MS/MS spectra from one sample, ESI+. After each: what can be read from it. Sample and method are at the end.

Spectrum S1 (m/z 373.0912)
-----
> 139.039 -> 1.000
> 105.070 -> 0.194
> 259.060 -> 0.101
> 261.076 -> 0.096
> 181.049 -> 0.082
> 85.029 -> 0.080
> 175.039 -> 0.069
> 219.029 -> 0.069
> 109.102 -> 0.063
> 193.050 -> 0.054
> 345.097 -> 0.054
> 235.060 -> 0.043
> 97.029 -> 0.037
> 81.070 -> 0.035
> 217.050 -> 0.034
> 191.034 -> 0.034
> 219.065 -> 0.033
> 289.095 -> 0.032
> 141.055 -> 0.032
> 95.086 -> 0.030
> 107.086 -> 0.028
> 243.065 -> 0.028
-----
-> By mass alone: 139.039 C7H7O3+, 109.102 C8H13+, 105.070 C8H9+, 85.029 C4H5O2+. Retention 12.8 min.

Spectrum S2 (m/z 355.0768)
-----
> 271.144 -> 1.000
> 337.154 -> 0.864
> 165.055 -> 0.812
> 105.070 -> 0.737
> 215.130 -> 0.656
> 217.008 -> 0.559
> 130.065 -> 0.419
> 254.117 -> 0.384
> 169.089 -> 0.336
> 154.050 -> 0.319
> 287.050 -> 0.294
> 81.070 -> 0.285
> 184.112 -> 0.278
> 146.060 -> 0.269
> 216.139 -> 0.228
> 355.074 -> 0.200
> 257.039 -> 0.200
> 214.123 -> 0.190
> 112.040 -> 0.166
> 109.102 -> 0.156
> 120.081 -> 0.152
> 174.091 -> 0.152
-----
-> By mass alone: 154.050 C7H8NO3+, 146.060 C9H8NO+, 130.065 C9H8N+, 105.070 C8H9+, 81.070 C6H9+. Commonly read as 130.065 (indole methylene), though other structures fit. Retention 12.8 min.

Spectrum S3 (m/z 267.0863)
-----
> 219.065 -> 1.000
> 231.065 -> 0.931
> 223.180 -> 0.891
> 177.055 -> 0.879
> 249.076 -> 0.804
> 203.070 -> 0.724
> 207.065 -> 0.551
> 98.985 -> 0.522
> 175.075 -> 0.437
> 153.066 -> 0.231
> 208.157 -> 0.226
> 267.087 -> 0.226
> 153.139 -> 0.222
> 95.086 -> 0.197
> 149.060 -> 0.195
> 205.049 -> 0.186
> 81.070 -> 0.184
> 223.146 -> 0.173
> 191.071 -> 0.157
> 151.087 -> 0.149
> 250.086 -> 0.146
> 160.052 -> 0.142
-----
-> Neutral losses: H2O to 249.076, 2 H2O to 231.065, C2H4O2 to 207.065, CH2O2 + H2O to 203.070. Fragment formulas: 231.065 C13H11O4+, 219.065 C12H11O4+, 177.055 C10H9O3+. Ion C13H15O6+, likely [M+H]+ of C13H14O6; structure open. (p = 0.84). Retention 12.8 min.

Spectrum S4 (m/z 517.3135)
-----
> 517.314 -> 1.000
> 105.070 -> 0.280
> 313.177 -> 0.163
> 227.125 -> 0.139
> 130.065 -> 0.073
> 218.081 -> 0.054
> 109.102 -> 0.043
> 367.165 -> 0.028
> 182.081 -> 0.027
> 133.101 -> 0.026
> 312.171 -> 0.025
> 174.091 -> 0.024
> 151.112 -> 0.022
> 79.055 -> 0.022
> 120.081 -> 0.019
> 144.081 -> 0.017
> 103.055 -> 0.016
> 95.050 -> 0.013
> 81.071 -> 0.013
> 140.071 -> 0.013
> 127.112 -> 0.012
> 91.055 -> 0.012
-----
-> By mass alone: 151.112 C10H15O+, 133.101 C10H13+, 130.065 C9H8N+, 109.102 C8H13+, 105.070 C8H9+. Commonly read as 130.065 (indole methylene), though other structures fit. Retention 12.6 min.

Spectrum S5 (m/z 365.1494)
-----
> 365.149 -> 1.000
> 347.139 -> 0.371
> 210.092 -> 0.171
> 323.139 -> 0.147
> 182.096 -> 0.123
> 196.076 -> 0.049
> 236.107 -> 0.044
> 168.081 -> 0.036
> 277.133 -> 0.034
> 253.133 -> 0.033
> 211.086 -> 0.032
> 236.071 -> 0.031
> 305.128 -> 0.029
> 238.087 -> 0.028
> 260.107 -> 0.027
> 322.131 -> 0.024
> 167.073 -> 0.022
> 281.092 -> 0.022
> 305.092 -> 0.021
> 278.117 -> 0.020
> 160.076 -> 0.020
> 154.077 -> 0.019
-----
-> Neutral losses: H2O to 347.139, C2H2O to 323.139, C5H7NO3 to 236.107. Fragments: 210.092 C14H12NO+, 182.096 C13H12N+. Ion C21H21N2O4+, likely [M+H]+ of C21H20N2O4; structure open. Retention 12.6 min.

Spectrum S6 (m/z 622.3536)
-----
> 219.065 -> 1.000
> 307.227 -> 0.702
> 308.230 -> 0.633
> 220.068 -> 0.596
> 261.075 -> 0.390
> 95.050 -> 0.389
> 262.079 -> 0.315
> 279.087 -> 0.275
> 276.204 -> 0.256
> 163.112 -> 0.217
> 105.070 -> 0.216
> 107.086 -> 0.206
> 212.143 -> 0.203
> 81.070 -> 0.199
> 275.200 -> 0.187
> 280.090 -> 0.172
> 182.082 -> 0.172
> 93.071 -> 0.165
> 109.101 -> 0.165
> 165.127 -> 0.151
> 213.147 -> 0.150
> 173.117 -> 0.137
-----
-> By mass alone: 163.112 C11H15O+, 107.086 C8H11+, 105.070 C8H9+, 95.050 C6H7O+, 81.070 C6H9+. Retention 12.6 min.

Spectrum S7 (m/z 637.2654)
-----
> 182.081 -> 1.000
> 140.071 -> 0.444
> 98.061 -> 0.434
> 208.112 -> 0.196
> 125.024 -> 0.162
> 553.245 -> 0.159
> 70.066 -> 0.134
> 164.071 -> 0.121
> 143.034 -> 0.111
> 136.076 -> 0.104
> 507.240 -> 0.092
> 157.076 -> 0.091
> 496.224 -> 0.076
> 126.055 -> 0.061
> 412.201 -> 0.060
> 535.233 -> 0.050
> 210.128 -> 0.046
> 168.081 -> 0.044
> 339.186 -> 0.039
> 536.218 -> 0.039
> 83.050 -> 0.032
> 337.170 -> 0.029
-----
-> By mass alone: 143.034 C6H7O4+, 140.071 C7H10NO2+, 136.076 C8H10NO+, 125.024 C6H5O3+, 98.061 C5H8NO+. Retention 12.6 min.

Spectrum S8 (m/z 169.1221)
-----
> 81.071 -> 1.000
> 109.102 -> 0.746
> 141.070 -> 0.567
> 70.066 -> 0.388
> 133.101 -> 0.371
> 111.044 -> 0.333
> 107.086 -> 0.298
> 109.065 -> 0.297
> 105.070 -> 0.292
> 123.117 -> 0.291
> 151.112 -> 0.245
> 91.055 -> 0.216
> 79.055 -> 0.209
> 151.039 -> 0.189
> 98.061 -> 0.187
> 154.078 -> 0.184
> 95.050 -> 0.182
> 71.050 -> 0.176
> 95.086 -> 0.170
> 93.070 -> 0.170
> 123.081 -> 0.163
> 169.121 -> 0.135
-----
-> Neutral losses: H2O to 151.112, 2 H2O to 133.101, CH2O2 to 123.117, C2H4O2 to 109.102. By mass alone: 111.044 C6H7O2+, 109.102 C8H13+, 109.065 C7H9O+, 107.086 C8H11+, 81.071 C6H9+. Retention 12.7 min.

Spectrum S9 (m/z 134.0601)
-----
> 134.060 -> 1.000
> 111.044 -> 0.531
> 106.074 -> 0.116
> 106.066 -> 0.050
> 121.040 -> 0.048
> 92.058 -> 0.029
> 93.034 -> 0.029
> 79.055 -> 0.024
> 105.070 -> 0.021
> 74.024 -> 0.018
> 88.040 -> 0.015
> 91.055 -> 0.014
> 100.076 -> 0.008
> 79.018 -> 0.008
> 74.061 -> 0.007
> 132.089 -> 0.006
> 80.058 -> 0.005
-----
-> Fragments: 106.066 C7H8N+, 93.034 C6H5O+, 79.055 C6H7+. The ion is C8H8NO+. Retention 12.6 min.

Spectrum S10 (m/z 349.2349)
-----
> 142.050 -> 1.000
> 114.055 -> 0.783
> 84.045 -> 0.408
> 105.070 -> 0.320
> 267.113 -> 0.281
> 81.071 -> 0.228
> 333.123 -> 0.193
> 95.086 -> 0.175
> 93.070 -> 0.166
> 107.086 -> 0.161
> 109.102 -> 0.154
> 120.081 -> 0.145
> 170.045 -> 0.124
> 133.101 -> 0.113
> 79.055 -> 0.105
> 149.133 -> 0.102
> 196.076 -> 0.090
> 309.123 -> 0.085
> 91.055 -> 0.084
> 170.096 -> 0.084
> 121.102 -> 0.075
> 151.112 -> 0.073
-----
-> By mass alone: 142.050 C6H8NO3+, 114.055 C5H8NO2+, 105.070 C8H9+, 84.045 C4H6NO+, 81.071 C6H9+. Commonly read as 84.045 (glutamate or glutamine fragment), though other structures fit. Retention 12.6 min.

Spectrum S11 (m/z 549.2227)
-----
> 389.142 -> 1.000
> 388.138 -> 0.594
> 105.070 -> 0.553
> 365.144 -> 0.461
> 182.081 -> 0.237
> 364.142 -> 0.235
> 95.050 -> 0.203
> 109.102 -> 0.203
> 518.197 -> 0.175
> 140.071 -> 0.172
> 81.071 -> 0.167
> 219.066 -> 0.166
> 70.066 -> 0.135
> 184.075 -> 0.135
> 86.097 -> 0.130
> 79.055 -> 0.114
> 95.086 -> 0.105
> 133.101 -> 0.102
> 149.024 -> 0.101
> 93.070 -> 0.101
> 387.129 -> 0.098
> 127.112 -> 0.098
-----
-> By mass alone: 140.071 C7H10NO2+, 109.102 C8H13+, 105.070 C8H9+, 95.050 C6H7O+, 86.097 C5H12N+. Retention 12.6 min.

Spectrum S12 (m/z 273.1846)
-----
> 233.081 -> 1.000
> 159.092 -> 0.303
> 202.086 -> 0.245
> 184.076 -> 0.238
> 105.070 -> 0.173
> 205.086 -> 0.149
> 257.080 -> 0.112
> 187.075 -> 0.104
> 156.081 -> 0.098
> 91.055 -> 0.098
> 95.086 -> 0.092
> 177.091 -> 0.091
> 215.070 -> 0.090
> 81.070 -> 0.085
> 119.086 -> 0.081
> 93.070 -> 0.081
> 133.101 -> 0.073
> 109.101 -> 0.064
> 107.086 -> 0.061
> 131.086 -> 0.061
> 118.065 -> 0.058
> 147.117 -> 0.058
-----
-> The ion is C18H25O2+. A better scan would help confirm this. Some main peaks are unassigned, so the spectrum may be mixed. Retention 12.7 min.

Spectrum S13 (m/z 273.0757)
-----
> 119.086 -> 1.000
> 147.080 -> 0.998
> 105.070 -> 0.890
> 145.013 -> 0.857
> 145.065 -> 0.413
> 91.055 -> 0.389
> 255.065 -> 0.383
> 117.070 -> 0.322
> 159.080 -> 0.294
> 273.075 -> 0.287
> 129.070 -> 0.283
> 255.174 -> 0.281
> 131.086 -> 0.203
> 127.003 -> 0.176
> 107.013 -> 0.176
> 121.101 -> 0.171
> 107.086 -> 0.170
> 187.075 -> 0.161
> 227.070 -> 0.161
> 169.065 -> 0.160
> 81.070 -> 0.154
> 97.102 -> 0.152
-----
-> Neutral losses: H2O to 255.065, CH2O2 to 227.070, C3H2O3 to 187.075. Peaks explained: 145.065 C10H9O+, 145.013 C5H5O5+, 105.070 C8H9+, 91.055 C7H7+. Ion C15H13O5+, likely [M+H]+ of C15H12O5; structure open. (p = 0.78). Retention 12.8 min.

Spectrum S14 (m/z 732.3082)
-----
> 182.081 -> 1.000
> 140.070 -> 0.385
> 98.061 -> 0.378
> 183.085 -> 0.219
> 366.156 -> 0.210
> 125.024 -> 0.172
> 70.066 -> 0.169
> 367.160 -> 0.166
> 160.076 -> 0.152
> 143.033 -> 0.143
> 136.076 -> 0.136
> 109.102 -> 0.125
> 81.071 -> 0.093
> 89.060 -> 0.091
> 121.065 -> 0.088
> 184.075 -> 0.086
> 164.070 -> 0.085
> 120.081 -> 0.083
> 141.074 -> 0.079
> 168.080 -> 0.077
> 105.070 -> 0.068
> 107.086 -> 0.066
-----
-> By mass alone: 160.076 C10H10NO+, 136.076 C8H10NO+, 125.024 C6H5O3+, 109.102 C8H13+, 98.061 C5H8NO+. Retention 12.6 min.

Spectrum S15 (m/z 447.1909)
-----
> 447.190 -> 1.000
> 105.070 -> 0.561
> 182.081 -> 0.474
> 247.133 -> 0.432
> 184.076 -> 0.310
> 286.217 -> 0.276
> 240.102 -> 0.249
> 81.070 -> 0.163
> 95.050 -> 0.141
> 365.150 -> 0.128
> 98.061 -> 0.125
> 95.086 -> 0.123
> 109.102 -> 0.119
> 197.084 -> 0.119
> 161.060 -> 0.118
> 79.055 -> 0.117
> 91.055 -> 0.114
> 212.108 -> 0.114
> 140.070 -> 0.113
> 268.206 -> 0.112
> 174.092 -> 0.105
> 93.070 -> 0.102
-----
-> By mass alone: 105.070 C8H9+, 98.061 C5H8NO+, 95.086 C7H11+, 95.050 C6H7O+, 81.070 C6H9+. Candidate ion formulas, none certain: C18H31N4O7S+ (92% of fragment height). Retention 12.6 min.

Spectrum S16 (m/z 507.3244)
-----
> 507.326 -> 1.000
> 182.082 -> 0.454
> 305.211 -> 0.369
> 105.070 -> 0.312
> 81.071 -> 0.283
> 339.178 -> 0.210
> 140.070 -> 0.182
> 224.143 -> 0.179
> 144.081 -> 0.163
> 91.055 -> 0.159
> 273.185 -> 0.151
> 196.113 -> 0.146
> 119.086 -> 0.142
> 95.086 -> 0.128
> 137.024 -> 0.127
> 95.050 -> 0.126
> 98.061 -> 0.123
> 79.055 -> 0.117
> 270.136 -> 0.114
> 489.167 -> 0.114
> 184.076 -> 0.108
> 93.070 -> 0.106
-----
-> By mass alone: 144.081 C10H10N+, 119.086 C9H11+, 105.070 C8H9+, 91.055 C7H7+, 81.071 C6H9+. Commonly read as 91.055 (benzyl or tropylium), though other structures fit. Retention 12.8 min.

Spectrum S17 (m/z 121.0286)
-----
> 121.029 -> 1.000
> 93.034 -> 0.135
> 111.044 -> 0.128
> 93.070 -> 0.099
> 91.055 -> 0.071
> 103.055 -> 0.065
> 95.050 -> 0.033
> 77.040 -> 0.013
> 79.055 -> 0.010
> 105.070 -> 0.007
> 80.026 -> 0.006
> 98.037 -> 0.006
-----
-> Neutral losses: CO to 93.034. Assigned ions: 93.034 C6H5O+, 77.040 C6H5+. Tentatively Salicylic acid, O=C(O)c1ccccc1O (C7H6O3, [M+H-H2O]+). Retention 12.6 min.

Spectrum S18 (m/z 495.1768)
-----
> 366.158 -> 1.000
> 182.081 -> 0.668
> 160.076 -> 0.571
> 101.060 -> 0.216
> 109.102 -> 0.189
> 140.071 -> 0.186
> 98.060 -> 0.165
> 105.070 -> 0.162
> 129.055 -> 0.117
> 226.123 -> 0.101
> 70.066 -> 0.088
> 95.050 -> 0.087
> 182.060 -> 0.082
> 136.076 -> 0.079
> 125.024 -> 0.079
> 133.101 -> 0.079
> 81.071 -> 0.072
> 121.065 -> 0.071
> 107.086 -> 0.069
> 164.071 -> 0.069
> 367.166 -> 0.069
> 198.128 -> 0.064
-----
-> By mass alone: 160.076 C10H10NO+, 140.071 C7H10NO2+, 109.102 C8H13+, 101.060 C5H9O2+, 98.060 C5H8NO+. Candidate ion formulas, none certain: C26H27N2O8+ (89% of fragment height). Retention 12.6 min.

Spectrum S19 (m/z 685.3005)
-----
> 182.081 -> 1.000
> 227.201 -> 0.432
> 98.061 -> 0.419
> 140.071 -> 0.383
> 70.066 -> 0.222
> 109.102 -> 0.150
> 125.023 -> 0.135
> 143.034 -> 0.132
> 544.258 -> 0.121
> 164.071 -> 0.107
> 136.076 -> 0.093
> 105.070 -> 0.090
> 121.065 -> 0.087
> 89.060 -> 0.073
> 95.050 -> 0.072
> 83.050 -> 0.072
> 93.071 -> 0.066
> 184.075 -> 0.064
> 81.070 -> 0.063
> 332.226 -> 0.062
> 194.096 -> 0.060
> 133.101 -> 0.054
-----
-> By mass alone: 143.034 C6H7O4+, 140.071 C7H10NO2+, 125.023 C6H5O3+, 109.102 C8H13+, 98.061 C5H8NO+. Candidate ion formulas, none certain: C32H49N2O12S+ (88% of fragment height). Retention 12.7 min.

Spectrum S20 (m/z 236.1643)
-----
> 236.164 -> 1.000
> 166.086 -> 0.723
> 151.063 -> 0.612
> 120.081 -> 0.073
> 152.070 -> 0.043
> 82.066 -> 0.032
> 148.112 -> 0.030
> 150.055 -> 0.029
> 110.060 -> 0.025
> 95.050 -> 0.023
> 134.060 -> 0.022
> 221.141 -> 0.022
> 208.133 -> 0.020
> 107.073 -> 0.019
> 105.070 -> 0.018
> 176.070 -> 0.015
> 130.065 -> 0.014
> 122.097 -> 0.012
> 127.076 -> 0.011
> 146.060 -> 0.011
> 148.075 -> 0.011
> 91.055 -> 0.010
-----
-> Fragment formulas: 166.086 C9H12NO2+, 152.070 C8H10NO2+, 120.081 C8H10N+. Tentatively Padimate A, CCCCCOC(=O)c1ccc(N(C)C)cc1 (C14H21NO2, [M+H]+). Class: Benzene and substituted derivatives. (p = 0.61). Retention 12.7 min.
Structure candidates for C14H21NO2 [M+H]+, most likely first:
- Padimate A, CCCCCOC(=O)c1ccc(N(C)C)cc1, p=76%
- 3-methylbutyl 3-(dimethylamino)benzoate, CC(C)CCOC(=O)c1cccc(N(C)C)c1, p=4%
- not listed, p=20%

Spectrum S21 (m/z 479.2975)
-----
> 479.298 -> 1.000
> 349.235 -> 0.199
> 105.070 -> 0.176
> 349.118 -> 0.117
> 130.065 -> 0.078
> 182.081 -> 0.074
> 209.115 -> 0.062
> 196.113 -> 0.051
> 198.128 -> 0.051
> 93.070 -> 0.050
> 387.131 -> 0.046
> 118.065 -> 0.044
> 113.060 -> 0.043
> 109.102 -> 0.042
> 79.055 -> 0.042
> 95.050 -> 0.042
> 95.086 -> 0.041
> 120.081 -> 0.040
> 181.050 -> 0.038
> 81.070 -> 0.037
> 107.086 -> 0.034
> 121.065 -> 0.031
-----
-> By mass alone: 130.065 C9H8N+, 118.065 C8H8N+, 113.060 C6H9O2+, 105.070 C8H9+, 93.070 C7H9+. Commonly read as 130.065 (indole methylene), though other structures fit. Retention 12.8 min.

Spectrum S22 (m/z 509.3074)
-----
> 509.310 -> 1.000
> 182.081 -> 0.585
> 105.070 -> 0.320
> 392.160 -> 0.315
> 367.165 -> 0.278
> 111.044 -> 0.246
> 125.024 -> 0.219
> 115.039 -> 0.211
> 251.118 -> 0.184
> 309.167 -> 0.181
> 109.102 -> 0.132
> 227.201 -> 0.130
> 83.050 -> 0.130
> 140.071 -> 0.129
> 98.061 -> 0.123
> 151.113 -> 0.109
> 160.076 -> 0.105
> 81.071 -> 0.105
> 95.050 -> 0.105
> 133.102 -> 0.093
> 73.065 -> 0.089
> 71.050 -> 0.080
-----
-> By mass alone: 125.024 C6H5O3+, 115.039 C5H7O3+, 111.044 C6H7O2+, 109.102 C8H13+, 105.070 C8H9+. Retention 12.7 min.

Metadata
Species named by the depositors: Streptomyces
MS platform: Q Exactive
Study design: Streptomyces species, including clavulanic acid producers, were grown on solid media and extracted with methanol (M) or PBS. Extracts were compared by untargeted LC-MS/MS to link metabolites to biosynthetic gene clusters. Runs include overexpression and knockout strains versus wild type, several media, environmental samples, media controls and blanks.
Sample: extract: methanol; genotype: wild type
Title: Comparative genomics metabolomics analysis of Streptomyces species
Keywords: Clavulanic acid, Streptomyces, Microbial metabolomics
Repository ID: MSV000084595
